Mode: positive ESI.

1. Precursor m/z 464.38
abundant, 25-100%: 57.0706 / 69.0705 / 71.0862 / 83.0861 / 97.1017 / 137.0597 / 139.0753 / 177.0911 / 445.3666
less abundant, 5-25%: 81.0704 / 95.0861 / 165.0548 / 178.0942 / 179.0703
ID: Ion formula C29H51O4+; adduct and structure open. What was isolated is the M+1 isotope of that ion. (p = 0.95). RT = 8.9 min

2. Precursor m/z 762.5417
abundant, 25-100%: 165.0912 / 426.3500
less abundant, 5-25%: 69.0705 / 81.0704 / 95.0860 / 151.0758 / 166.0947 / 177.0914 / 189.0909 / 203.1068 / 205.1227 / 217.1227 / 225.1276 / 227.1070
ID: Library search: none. Formula: undetermined. By mass alone: 95.0860 C7H11+, 81.0704 C6H9+, 69.0705 C5H9+. RT = 8.9 min

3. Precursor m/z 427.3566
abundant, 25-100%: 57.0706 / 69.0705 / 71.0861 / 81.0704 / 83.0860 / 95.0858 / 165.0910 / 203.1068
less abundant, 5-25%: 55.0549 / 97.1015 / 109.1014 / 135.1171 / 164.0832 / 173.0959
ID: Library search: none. Formula: undetermined. By mass alone: 135.1171 C10H15+, 109.1014 C8H13+, 97.1015 C7H13+, 95.0858 C7H11+, 83.0860 C6H11+, 81.0704 C6H9+, 71.0861 C5H11+, 69.0705 C5H9+, 57.0706 C4H9+, 55.0549 C4H7+. RT = 8.9 min

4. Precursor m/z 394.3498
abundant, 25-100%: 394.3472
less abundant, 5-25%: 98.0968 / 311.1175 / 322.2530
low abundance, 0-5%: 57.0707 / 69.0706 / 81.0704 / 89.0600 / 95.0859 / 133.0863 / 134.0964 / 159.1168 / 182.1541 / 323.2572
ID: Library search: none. Formula: undetermined. By mass alone: 134.0964 C9H12N+, 98.0968 C6H12N+, 95.0859 C7H11+, 89.0600 C4H9O2+, 81.0704 C6H9+, 69.0706 C5H9+, 57.0707 C4H9+. RT = 8.8 min

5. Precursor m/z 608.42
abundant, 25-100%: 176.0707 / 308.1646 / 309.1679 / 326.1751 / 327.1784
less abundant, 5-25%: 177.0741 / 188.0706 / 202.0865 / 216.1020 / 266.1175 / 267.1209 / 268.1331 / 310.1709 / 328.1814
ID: Tentative composition C38H56NO5+. What was isolated is the M+2 isotope of that ion. RT = 8.8 min

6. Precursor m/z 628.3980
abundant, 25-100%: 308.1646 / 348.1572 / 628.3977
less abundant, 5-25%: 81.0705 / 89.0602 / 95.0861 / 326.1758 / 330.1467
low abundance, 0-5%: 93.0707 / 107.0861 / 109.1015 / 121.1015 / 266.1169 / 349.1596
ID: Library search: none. Formula: undetermined. By mass alone: 109.1015 C8H13+, 107.0861 C8H11+, 95.0861 C7H11+, 93.0707 C7H9+, 89.0602 C4H9O2+, 81.0705 C6H9+. RT = 8.8 min

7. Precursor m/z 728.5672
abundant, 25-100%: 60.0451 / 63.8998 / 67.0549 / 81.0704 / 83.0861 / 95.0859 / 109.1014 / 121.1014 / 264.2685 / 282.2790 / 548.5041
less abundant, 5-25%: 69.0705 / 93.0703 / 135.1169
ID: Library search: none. Formula: undetermined. By mass alone: 135.1169 C10H15+, 109.1014 C8H13+, 95.0859 C7H11+, 93.0703 C7H9+, 83.0861 C6H11+, 81.0704 C6H9+, 69.0705 C5H9+, 67.0549 C5H7+, 60.0451 C2H6NO+. RT = 8.9 min

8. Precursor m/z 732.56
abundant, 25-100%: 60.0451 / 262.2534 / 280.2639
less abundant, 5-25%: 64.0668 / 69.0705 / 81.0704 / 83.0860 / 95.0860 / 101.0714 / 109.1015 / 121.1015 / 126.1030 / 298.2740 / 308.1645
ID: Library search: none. Formula: undetermined. By mass alone: 109.1015 C8H13+, 101.0714 C4H9N2O+, 95.0860 C7H11+, 83.0860 C6H11+, 81.0704 C6H9+, 69.0705 C5H9+, 60.0451 C2H6NO+. RT = 8.9 min

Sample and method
Organism: Euphorbiaceae
Acquired on: Q-Exactive Plus
Preparation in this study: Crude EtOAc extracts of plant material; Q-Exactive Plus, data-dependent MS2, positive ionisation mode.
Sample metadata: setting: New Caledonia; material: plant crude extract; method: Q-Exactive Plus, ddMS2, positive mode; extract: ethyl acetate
Dataset: New Caledonian Euphorbiaceae part1
Repository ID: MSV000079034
